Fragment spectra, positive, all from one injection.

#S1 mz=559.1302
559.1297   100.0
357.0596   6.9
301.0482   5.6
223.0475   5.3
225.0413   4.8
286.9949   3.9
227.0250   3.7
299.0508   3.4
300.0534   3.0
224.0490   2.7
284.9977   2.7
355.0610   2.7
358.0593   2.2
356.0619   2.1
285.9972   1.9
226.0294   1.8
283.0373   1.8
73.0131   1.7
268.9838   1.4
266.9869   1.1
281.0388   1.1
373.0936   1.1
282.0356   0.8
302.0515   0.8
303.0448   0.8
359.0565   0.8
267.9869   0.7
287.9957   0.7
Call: Best ion formula, uncertain: C26H25ClN6NaO3S+. This scan alone may not settle the call. Confidence 0.69. It comes off at 5.1 min.
Chance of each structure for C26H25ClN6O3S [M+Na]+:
  0.08 N#CCCN(C1CCCC1)S(=O)(=O)c1ccc(Nc2ncc3c(n2)-c2ccc(Cl)cc2NC(=O)C3)cc1
  0.03 [C-]#[N+]CCN(C1CCCC1)S(=O)(=O)c1ccc(Nc2ncc3c(n2)-c2ccc(Cl)cc2NC(=O)C3)cc1
  0.89 other
Peak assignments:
  559.1297 C26H25ClN6NaO3S+ precursor
  356.0619 C18H15ClN3OS+

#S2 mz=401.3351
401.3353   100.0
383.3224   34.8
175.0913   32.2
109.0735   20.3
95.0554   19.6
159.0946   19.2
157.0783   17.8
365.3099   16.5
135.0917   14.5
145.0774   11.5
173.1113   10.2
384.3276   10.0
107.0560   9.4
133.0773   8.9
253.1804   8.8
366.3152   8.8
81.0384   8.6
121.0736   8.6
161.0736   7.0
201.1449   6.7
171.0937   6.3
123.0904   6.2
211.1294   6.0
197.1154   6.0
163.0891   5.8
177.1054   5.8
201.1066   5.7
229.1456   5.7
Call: Low-mass fragments fit 135.0917 C8H11N2+. It comes off at 5.6 min.

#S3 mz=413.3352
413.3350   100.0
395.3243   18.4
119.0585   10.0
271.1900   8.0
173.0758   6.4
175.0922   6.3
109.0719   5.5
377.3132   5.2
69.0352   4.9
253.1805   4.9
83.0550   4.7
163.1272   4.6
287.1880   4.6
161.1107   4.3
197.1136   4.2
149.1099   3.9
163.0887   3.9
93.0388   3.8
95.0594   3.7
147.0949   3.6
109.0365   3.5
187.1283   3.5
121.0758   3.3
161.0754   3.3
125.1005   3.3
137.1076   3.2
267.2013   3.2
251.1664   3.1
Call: Mass differences fit H2O to 395.3243, 2 H2O to 377.3132. Low-mass fragments fit 137.1076 C8H13N2+, 121.0758 C7H9N2+. It comes off at 5.6 min.

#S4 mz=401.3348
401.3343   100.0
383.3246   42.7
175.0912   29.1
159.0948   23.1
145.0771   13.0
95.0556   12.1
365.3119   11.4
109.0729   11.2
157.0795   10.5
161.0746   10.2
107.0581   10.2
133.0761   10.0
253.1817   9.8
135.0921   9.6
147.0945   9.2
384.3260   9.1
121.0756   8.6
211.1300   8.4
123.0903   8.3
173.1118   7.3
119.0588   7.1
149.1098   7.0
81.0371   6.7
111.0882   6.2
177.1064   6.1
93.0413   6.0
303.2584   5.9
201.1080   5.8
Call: Mass differences fit H2O to 383.3246, 2 H2O to 365.3119. Low-mass fragments fit 135.0921 C8H11N2+, 133.0761 C8H9N2+, 121.0756 C7H9N2+. It comes off at 5.6 min.

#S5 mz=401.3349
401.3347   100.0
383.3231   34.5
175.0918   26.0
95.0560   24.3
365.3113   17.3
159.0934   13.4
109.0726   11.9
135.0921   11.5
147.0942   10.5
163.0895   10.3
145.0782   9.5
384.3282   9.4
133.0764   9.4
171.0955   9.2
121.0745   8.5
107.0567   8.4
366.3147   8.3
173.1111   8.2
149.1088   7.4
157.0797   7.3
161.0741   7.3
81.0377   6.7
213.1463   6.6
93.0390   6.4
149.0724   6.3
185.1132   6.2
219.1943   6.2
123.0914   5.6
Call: Mass differences fit H2O to 383.3231. Low-mass fragments fit 135.0921 C8H11N2+, 133.0764 C8H9N2+, 123.0914 C7H11N2+. It comes off at 5.6 min.

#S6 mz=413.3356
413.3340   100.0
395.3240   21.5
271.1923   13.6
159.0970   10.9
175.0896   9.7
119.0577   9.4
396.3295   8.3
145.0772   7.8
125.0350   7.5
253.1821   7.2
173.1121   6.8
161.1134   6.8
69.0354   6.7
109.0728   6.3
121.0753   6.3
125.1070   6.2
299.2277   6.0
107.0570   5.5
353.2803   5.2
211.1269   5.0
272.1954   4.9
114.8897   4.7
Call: Mass differences fit H2O to 395.3240. Low-mass fragments fit 125.1070 C7H13N2+, 125.0350 C5H5N2O2+. It comes off at 5.6 min.

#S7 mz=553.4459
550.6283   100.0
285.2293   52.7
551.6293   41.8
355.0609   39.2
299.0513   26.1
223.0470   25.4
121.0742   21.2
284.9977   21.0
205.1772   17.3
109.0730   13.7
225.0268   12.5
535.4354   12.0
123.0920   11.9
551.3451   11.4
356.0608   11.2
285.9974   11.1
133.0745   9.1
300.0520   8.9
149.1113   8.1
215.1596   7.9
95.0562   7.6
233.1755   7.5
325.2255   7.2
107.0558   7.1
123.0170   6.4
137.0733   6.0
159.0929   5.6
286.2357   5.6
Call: Mass differences fit H2O to 535.4354. Low-mass fragments fit 123.0920 C7H11N2+. It comes off at 5.8 min.

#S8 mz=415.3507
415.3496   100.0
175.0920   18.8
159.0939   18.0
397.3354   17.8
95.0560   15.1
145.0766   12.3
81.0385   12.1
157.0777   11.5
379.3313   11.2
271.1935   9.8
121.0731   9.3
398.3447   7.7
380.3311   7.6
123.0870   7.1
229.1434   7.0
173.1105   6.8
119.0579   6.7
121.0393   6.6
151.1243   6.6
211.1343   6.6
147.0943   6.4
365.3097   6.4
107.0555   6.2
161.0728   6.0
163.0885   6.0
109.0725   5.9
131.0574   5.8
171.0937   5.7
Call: Low-mass fragments fit 145.0766 C9H9N2+. It comes off at 5.8 min.

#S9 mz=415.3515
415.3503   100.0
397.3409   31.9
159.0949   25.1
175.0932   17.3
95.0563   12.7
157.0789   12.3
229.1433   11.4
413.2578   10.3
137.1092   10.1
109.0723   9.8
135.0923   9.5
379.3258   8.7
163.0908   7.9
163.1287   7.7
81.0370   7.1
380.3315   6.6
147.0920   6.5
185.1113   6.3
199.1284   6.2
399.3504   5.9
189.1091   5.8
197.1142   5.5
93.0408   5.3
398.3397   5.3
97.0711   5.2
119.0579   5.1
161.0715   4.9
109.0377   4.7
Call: Mass differences fit H2O to 397.3409. Low-mass fragments fit 147.0920 C9H11N2+, 135.0923 C8H11N2+. It comes off at 5.9 min.

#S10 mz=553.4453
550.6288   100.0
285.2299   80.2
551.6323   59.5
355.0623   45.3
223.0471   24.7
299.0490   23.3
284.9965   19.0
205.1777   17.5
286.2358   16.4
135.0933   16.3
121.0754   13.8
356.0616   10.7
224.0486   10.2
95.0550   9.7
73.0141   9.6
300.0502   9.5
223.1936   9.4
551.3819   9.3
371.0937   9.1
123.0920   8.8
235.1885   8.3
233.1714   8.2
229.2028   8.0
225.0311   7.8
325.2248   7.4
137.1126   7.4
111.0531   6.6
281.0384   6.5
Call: Low-mass fragments fit 123.0920 C7H11N2+, 121.0754 C7H9N2+. It comes off at 5.9 min.

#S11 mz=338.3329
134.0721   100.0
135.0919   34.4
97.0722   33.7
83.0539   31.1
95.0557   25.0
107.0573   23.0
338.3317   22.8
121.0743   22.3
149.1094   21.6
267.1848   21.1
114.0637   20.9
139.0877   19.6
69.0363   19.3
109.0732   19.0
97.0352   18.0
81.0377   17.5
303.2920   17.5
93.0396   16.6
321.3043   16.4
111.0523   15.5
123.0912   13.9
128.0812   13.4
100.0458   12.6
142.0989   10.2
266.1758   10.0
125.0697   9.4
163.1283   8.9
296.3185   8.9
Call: Low-mass fragments fit 135.0919 C8H11N2+, 123.0912 C7H11N2+. It comes off at 5.9 min.

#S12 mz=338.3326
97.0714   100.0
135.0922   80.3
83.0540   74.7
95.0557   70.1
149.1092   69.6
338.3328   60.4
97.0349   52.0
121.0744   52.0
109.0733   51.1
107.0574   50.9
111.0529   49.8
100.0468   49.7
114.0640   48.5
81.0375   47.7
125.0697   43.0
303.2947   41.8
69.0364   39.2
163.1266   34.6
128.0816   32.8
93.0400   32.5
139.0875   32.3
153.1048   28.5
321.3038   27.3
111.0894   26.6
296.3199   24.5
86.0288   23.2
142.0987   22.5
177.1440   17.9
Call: Mass differences fit H2O + NH3 to 303.2947. Low-mass fragments fit 135.0922 C8H11N2+, 128.0816 C5H10N3O+. It comes off at 5.9 min.

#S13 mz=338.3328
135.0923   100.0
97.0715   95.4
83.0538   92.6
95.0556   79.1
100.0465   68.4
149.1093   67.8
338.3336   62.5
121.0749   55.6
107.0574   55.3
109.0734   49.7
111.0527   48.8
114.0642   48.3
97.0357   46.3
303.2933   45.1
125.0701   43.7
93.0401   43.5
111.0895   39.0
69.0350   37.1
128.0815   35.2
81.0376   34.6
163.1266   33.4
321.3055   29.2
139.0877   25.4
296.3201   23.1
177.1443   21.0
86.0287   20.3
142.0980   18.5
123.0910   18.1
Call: Mass differences fit NH3 to 321.3055. Low-mass fragments fit 135.0923 C8H11N2+, 128.0815 C5H10N3O+. It comes off at 6.0 min.

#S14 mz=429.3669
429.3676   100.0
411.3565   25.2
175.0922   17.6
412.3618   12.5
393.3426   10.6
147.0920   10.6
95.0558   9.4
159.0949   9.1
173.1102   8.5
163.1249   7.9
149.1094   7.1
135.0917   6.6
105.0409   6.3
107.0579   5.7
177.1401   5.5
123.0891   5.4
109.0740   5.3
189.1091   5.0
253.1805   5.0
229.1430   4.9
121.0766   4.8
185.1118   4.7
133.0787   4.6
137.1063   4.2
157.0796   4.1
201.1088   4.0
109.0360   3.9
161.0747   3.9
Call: Mass differences fit H2O to 411.3565. Low-mass fragments fit 147.0920 C9H11N2+, 135.0917 C8H11N2+, 121.0766 C7H9N2+. It comes off at 6.1 min.

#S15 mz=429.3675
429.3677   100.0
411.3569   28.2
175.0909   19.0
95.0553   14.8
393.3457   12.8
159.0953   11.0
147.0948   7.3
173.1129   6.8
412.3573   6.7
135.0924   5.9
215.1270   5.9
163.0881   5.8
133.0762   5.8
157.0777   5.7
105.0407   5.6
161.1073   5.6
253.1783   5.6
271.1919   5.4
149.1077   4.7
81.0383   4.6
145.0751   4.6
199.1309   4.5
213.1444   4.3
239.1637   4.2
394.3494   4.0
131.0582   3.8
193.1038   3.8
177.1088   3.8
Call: Mass differences fit H2O to 411.3569, 2 H2O to 393.3457. Low-mass fragments fit 161.1073 C10H13N2+, 149.1077 C9H13N2+, 133.0762 C8H9N2+. It comes off at 6.1 min.

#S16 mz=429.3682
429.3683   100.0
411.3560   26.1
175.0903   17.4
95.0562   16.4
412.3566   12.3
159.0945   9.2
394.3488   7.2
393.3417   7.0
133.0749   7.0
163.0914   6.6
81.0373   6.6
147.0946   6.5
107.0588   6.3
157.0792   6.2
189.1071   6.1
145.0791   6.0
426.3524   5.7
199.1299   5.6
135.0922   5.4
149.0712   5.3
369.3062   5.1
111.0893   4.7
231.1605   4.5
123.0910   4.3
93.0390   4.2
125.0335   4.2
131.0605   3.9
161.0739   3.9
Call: Mass differences fit H2O to 411.3560. Low-mass fragments fit 135.0922 C8H11N2+, 131.0605 C8H7N2+. It comes off at 6.2 min.

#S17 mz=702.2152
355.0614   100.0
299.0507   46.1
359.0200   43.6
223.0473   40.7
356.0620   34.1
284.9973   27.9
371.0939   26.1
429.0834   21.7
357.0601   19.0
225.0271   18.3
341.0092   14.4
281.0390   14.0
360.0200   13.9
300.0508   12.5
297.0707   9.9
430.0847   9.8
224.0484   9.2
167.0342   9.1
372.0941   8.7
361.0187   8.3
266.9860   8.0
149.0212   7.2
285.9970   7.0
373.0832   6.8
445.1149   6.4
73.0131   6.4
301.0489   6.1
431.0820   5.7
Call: Candidate ion formulas, none certain: C32H36N3O15+ (97% of fragment height). It comes off at 6.3 min.

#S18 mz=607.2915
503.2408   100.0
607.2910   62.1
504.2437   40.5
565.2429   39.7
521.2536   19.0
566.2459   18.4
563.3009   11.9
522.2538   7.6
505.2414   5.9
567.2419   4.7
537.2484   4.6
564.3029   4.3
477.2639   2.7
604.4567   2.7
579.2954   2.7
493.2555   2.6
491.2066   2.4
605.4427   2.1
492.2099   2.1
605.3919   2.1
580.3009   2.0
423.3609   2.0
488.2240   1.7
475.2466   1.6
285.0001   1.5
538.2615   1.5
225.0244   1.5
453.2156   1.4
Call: Mass differences fit C3H6 to 565.2429, CO2 to 563.3009. It comes off at 6.4 min.

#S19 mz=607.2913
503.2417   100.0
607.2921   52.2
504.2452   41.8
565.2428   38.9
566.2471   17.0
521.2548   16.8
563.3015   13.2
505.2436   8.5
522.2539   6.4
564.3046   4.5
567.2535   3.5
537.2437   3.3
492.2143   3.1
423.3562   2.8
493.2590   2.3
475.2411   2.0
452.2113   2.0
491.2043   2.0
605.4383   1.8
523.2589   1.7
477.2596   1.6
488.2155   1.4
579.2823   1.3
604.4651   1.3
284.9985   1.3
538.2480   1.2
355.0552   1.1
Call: Mass differences fit C3H6 to 565.2428, CO2 to 563.3015. It comes off at 6.4 min.

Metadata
Organism or sample type: Moorena bouillonii
MS platform: impact HD
Latitude and longitude as deposited: 5.89 N, 162.06 W
Setting: Palmyra Atoll
Extract: dichloromethane-methanol (2:1)
Material: cyanobacterial biomass
Shrimp association: shrimp
Dataset: Moorena bouillonii extracts
Repository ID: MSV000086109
